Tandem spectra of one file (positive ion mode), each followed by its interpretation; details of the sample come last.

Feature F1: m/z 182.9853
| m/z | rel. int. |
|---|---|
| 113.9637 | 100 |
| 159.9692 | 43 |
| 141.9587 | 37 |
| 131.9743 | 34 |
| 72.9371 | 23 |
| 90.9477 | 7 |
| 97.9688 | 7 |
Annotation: Likely inorganic or metal-containing ion. It comes off at 2.2 min.

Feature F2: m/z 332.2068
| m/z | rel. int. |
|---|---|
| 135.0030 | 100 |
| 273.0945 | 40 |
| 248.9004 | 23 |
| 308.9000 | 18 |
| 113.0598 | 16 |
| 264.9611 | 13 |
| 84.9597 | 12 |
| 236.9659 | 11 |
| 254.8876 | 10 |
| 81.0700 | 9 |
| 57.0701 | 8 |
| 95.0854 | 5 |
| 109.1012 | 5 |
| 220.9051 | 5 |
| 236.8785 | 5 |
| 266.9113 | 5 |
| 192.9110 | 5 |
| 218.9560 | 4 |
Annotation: Fragments with one fitting formula: 113.0598 C6H9O2+, 109.1012 C8H13+, 95.0854 C7H11+, 81.0700 C6H9+, 57.0701 C4H9+. No confident formula. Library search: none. It comes off at 2.2 min.

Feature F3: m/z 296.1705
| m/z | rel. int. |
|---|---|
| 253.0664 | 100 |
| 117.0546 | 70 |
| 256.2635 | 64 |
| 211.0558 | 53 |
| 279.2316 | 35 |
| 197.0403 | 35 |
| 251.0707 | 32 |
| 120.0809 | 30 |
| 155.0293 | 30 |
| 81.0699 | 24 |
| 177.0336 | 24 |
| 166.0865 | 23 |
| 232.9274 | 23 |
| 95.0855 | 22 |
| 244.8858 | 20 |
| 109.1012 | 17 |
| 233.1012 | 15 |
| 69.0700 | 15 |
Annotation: Ion formula probably C12H26NO7+. The call may need more than this one scan. Some main peaks are unassigned, so the spectrum may be mixed. It comes off at 2.2 min.

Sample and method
Species: Baboon
Acquired on: Q Exactive
Study design: Untargeted LC-MS/MS profiling of baboon blood samples run in positive mode with a pooled QC.
Preparation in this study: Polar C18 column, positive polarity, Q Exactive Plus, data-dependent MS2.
Sample metadata: method: Polar C18, positive polarity, Q Exactive Plus, ddMS2; material: blood
Dataset: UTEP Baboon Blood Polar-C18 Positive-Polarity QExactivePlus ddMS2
